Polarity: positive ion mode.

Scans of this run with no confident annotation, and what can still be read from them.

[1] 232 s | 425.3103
425.3062 391 precursor
423.2238 315
309.2275 147 C15H33O6+
263.0840 106
233.1763 244
176.1355 117
175.1361 487
171.1026 107
167.1078 121
163.0385 117
153.0900 102 C9H13O2+
117.0906 999 C6H13O2+
99.0805 213 C6H11O+
99.0433 160 C5H7O2+
Likely PPG (7), CC(O)COC(C)COC(C)COC(C)COC(C)COC(C)COC(C)CO (C21H44O8, [M+H]+).
Chance of each structure for C21H44O8 [M+H]+: PPG (7), CC(O)COC(C)COC(C)COC(C)COC(C)COC(C)COC(C)CO, p=0.83; other, p=0.17

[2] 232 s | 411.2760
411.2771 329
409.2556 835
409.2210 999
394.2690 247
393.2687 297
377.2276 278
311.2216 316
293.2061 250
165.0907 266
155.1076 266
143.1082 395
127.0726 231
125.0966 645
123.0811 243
By mass alone: 125.0966 C8H13O+, 123.0811 C8H11O+.

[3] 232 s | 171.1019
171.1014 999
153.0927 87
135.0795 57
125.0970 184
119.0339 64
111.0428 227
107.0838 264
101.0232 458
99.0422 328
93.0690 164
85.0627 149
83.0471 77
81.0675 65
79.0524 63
Ion formula probably C9H15O3+. A better scan would help confirm this.

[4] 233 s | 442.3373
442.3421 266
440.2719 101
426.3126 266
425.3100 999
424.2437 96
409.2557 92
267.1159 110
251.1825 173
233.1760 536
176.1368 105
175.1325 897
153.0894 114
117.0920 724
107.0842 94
Ion formula probably C21H48NO8+. A better scan would help confirm this.

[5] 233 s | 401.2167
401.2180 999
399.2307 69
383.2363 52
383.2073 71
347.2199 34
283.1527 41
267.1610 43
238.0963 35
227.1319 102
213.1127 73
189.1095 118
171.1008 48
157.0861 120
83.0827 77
Likely formula C20H32O8 ([M+H]+, ion C20H33O8+).

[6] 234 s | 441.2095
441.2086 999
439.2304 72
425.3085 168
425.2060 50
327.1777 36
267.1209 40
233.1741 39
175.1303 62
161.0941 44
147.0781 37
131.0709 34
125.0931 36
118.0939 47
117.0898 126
Ion formula C20H34NaO9+; adduct and structure open. Another ion of the same compound would help confirm this.

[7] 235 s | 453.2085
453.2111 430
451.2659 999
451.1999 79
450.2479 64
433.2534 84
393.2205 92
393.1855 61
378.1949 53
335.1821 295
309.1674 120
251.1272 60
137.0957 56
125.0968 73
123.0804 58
Ion formula probably C21H34NaO9+. Another ion of the same compound would help confirm this.

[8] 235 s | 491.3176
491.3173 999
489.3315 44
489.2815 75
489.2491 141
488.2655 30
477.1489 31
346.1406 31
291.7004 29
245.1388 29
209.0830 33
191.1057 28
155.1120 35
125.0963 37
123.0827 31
By mass alone: 125.0963 C8H13O+.

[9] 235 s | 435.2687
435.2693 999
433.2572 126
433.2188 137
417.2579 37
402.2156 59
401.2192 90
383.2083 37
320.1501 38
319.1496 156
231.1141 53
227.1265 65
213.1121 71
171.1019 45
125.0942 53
Neutral losses: H2O to 417.2579. By mass alone: 171.1019 C9H15O3+.

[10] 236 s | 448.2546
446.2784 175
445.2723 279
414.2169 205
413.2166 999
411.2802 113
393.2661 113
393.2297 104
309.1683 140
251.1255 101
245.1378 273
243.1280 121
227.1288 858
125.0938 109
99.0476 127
Ion formula probably C21H38NO9+. Another ion of the same compound would help confirm this.

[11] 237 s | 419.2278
402.2198 145
401.2165 999 C21H29N4O4+
387.2346 68
383.2037 266
245.1386 329
231.1238 321 C12H15N4O+
228.1315 70
227.1282 562
213.1136 398 C12H13N4+
189.1128 60
171.1015 61 C9H15O3+
157.0859 115 C8H13O3+
125.0950 105
83.0844 57
Ion formula probably C21H31N4O5+. A better scan would help confirm this.

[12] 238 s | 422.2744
420.2382 95
388.2390 250
387.2393 999 C20H35O7+
384.2067 130
369.2288 133
246.1409 145
245.1391 741 C12H21O5+
227.1300 260 C15H17NO+•
217.1447 485
189.1109 207
171.1003 143
143.1047 90
125.0956 203 C8H13O+
99.0415 87
Ion formula probably C20H40NO8+. Another ion of the same compound would help confirm this.

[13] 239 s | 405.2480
388.2359 99
387.2384 999 C20H35O7+
370.2237 55
369.2267 239 C20H33O6+
245.1387 688 C12H21O5+
227.1281 254 C12H19O4+
217.1423 573
189.1124 223 C9H17O4+
171.0984 157
143.1056 106
125.0952 312 C8H13O+
107.0826 160
99.0430 63
97.1005 144 C7H13+
Ion formula probably C20H37O8+.

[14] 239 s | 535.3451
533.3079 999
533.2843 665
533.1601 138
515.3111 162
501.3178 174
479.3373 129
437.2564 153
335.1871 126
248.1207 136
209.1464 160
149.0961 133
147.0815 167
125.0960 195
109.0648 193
By mass alone: 149.0961 C10H13O+, 125.0960 C8H13O+, 109.0648 C7H9O+.

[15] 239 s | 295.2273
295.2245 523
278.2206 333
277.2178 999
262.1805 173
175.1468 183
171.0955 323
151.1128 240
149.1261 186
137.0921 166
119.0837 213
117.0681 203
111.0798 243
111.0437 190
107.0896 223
Neutral losses: H2O to 277.2178.

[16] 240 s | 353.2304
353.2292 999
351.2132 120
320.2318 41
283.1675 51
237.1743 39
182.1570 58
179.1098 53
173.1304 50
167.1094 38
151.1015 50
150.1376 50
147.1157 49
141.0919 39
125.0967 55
By mass alone: 125.0967 C8H13O+.

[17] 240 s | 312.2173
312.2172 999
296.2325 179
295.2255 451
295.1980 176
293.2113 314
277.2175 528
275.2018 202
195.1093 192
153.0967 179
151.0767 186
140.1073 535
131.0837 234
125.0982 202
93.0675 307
Ion formula probably C17H30NO4+. Much of the strong signal is not assigned to this ion.

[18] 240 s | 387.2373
387.2398 999 precursor
385.2554 49
369.2249 77
351.2493 73
245.1345 55
227.1283 97 C12H19O4+
199.1318 50 C11H19O3+
193.1398 68
189.1144 97
172.1081 62
171.1015 281 C9H15O3+
125.0953 415 C8H13O+
107.0858 109 C8H11+
97.1001 192
Likely formula C20H34O7 ([M+H]+, ion C20H35O7+).

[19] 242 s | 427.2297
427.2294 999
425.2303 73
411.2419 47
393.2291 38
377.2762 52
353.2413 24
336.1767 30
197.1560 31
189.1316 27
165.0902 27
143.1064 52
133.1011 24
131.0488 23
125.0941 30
Ion formula probably C20H36NaO8+. A better scan would help confirm this.

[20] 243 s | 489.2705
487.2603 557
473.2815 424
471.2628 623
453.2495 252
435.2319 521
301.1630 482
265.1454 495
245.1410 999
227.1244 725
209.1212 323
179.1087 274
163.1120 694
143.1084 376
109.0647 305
The ion at 245.1410 would be the monomer if this is a proton-bound dimer. Neutral losses: 2 H2O to 453.2495. By mass alone: 163.1120 C11H15O+, 109.0647 C7H9O+.

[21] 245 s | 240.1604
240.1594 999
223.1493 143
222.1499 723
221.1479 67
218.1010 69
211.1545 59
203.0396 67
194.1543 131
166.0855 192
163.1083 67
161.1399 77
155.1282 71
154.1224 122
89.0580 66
Ion formula probably C13H22NO3+.

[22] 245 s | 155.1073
155.1068 459 precursor
145.0513 44
140.0617 44
137.0969 357 C9H13O+
127.1094 49
113.9620 116
110.1034 105
109.1009 999 C8H13+
95.0849 184 C7H11+
95.0500 140 C6H7O+
94.0225 52
81.0662 71
81.0314 44
79.0528 81
Likely formula C9H14O2 ([M+H]+, ion C9H15O2+). A better scan would help confirm this.

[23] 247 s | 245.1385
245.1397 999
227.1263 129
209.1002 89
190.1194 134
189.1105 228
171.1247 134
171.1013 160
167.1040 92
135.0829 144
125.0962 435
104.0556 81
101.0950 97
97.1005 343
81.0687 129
Ion formula probably C12H21O5+. Possibly formed in the source.

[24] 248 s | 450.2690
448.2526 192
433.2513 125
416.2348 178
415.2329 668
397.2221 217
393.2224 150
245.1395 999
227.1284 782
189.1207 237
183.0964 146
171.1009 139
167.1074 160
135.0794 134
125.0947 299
Ion formula probably C21H40NO9+.

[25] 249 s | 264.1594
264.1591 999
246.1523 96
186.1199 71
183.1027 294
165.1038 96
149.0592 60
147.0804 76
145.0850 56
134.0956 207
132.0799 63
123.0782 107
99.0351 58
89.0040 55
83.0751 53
Likely formula C15H21NO3 ([M+H]+, ion C15H22NO3+).

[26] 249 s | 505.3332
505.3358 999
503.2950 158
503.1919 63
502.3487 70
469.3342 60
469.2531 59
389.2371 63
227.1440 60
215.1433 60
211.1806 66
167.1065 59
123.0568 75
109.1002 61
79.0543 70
Ion formula probably C24H50NaO9+. Another ion of the same compound would help confirm this.

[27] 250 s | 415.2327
415.2325 999 precursor
397.2222 45 C21H33O7+
228.1325 25
227.1299 152
189.1137 105
171.1006 115 C9H15O3+
153.0916 20 C9H13O2+
135.0786 22
126.0982 19
125.0954 134 C8H13O+
107.0856 37 C8H11+
97.1004 71 C7H13+
83.0839 21
79.0525 14
Ion formula probably C21H35O8+. Another ion of the same compound would help confirm this.

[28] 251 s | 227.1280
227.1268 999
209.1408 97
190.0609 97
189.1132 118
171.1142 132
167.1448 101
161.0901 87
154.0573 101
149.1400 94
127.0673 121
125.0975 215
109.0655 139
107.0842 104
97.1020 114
Ion formula probably C12H19O4+. A better scan would help confirm this.

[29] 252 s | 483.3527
483.3539 207 precursor
481.3391 96
481.2428 182
349.2608 111
292.2195 94
233.1685 252
221.1608 107
176.1374 107
175.1328 581 C9H19O3+
155.1089 134
155.0780 102
118.0941 182
117.0906 999 C6H13O2+
81.0680 111
[M+H]+ of C24H50O9; best candidate, uncertain: PPG (8), CC(O)COC(C)COC(C)COC(C)COC(C)COC(C)COC(C)COC(C)CO. Likely class: Organooxygen compounds.
Chance of each structure for C24H50O9 [M+H]+: PPG (8), CC(O)COC(C)COC(C)COC(C)COC(C)COC(C)COC(C)COC(C)CO, p=0.60; CC(O)COC(C)COC(C)COC(C)COCC(C)OCC(C)OCC(C)OCC(C)O, p=0.08; other, p=0.32
